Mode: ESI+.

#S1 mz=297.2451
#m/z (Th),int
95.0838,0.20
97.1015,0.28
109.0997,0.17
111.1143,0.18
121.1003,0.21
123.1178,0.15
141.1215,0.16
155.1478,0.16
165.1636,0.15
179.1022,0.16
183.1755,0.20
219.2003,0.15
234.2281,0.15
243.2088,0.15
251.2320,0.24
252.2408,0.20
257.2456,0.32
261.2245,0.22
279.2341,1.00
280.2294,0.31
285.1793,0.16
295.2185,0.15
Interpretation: Precursor loses H2O to 279.2341, 2 H2O to 261.2245. By mass alone: 123.1178 C9H15+, 97.1015 C7H13+. Formula: undetermined. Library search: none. RT = 6.5 min

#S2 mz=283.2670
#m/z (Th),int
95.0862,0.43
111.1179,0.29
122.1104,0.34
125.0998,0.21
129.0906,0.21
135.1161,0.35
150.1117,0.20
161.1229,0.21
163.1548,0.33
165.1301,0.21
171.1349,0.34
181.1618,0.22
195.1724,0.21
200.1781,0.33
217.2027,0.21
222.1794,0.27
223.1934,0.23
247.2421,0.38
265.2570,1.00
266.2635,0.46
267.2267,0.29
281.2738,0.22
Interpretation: Precursor loses H2O to 265.2570. Formula: undetermined. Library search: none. RT = 6.5 min

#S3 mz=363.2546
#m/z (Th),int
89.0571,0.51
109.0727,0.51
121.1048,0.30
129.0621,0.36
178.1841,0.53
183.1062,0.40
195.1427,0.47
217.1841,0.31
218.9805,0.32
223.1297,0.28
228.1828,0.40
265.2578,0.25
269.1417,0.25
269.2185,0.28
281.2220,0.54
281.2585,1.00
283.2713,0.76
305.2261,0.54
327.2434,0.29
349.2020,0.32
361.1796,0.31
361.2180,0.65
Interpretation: Tentative composition C22H35O4+. A better scan would help confirm this. RT = 6.5 min

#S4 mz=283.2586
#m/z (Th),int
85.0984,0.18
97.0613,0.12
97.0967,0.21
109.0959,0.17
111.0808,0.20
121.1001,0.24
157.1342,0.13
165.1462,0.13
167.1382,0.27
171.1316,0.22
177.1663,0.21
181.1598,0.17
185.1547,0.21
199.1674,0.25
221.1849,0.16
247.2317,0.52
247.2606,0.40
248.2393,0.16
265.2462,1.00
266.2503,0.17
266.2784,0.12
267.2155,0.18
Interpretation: Formula: undetermined. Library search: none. RT = 6.5 min

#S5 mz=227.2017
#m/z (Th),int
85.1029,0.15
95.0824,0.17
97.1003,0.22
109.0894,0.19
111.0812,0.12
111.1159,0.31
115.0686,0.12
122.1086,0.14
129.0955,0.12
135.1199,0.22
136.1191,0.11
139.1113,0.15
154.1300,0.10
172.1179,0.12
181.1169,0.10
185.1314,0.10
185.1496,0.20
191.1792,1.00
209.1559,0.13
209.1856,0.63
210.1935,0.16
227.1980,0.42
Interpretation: Ion C14H27O2+, likely [M+H]+ of C14H26O2; structure open. Some main peaks are unassigned, so the spectrum may be mixed. RT = 6.5 min

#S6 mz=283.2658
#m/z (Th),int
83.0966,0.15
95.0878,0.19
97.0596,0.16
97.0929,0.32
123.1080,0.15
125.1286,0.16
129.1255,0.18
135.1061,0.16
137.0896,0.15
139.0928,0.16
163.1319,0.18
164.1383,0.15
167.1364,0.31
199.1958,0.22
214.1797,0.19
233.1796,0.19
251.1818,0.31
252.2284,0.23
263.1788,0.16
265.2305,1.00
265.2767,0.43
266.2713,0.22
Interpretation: Formula: undetermined. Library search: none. RT = 6.6 min

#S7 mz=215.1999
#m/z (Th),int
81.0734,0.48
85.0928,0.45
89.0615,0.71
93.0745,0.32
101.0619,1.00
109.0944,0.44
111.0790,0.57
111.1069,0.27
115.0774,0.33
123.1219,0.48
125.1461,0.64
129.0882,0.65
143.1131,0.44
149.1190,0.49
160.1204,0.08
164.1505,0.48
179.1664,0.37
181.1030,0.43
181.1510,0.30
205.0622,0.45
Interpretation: Ion formula C13H27O2+; adduct and structure open. A better scan would help confirm this. RT = 6.6 min

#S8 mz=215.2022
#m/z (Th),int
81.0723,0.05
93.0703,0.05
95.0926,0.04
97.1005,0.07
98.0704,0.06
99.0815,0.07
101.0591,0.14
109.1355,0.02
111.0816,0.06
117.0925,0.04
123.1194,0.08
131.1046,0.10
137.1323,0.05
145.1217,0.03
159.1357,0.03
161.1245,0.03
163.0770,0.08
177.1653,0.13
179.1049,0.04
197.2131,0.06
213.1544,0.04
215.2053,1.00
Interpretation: By mass alone: 99.0815 C6H11O+. Formula: undetermined. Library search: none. RT = 6.6 min

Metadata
Sample origin: Homo sapiens
Acquired on: maXis
Preparation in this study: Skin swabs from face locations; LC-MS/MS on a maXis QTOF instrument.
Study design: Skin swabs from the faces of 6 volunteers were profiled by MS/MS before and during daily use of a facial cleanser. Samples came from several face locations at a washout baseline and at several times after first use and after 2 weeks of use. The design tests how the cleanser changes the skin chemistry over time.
Treatment: no cleanser (washout, water only)
Material: facial skin swab
Time: end of washout, week 4
Project: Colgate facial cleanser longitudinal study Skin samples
Keywords: Facial cleanser, skin, temporal
MassIVE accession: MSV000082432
